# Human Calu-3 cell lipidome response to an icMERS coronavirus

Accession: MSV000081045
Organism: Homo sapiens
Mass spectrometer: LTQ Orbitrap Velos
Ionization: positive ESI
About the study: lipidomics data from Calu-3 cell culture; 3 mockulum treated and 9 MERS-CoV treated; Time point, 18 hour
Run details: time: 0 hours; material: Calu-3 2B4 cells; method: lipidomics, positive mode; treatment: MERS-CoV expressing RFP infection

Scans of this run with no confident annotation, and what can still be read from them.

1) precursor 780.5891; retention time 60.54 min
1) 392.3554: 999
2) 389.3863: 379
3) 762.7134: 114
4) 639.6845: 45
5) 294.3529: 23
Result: Tentative composition C45H83NO7P+. Likely class: Glycerophospholipids. Confidence 0.73.

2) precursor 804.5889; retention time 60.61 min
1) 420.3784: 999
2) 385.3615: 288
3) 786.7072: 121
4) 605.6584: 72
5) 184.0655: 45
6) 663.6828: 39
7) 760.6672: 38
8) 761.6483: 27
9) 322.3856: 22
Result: The ion is C47H83NO7P+. A better scan would help confirm this.

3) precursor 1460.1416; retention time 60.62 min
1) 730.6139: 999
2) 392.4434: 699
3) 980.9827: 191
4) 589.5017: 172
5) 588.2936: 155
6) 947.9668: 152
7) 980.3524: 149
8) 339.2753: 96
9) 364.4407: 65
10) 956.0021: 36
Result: The ion is C82H161N2O14P2+. Another ion of the same compound would help confirm this. Much of the strong signal is not assigned to this ion.
